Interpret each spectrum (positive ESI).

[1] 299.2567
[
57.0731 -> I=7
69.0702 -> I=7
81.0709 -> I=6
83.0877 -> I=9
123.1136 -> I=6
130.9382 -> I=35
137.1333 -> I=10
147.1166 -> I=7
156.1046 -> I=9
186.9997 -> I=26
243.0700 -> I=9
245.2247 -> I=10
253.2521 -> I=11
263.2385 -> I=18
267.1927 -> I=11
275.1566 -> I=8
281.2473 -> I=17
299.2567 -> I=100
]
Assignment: Ion formula probably C18H35O3+. A better scan would help confirm this. Retention 56 s.

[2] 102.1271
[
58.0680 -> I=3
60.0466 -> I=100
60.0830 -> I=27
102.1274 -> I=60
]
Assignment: Ion formula probably C6H16N+. Some main peaks are unassigned, so the spectrum may be mixed. Retention 71 s.

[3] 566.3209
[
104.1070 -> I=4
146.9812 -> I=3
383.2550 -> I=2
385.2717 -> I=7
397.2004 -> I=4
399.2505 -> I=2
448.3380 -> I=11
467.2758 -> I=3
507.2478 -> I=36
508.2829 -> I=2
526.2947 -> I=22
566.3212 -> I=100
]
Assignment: C28H50NNaO7P+; most likely C28H50NO7P as [M+Na]+. No structure assigned. Likely class: Glycerophospholipids. Retention 73 s.
Peak assignments: 104.1070: C5H14NO+ | 146.9812: C2H5NaO4P+ | 448.3380: C25H47NNaO4+ | 507.2478: C25H41NaO7P+ | 566.3212: C28H50NNaO7P+ (precursor)

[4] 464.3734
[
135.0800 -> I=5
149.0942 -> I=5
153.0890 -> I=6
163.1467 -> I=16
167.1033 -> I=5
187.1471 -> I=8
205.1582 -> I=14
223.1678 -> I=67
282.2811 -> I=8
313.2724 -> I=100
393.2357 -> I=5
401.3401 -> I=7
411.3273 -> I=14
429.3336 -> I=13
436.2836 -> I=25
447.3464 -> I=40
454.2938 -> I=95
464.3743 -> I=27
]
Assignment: C28H50NO4+; most likely C28H46O4 as [M+NH4]+. No structure assigned. A better scan would help confirm this. Retention 100 s.
Peak assignments: 135.0800: C9H11O+ | 163.1467: C12H19+ | 187.1471: C14H19+ | 205.1582: C14H21O+ | 223.1678: C14H23O2+ | 313.2724: C19H37O3+ | 401.3401: C27H45O2+ | 411.3273: C28H43O2+ | 429.3336: C28H45O3+ | 447.3464: C28H47O4+ | 464.3743: C28H50NO4+ (precursor)

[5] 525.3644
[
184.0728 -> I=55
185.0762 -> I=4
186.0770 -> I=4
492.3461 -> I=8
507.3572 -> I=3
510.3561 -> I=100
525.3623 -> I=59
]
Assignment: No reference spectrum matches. Ranked ion formulas (unconfirmed): C25H54N2O7P+ 0.29. Retention 108 s.

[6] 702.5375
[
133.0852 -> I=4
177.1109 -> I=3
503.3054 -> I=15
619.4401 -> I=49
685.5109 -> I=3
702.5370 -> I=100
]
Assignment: Ion formula probably C35H76NO12+. Retention 114 s.

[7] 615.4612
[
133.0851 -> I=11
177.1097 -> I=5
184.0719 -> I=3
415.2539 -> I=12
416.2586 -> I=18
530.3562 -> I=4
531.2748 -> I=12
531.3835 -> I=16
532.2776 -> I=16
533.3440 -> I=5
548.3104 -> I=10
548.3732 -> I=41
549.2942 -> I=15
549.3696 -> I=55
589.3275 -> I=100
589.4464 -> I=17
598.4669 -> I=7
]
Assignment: Ion formula probably C36H64NaO6+. This ion alone may not settle the call. Retention 119 s.

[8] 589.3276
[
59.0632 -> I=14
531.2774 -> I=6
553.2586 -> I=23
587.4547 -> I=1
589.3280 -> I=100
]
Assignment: Ion formula probably C35H45N2O6+. This ion alone may not settle the call. Retention 129 s.

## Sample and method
Run type: pooled QC
Method: QTOF positive mode
Title: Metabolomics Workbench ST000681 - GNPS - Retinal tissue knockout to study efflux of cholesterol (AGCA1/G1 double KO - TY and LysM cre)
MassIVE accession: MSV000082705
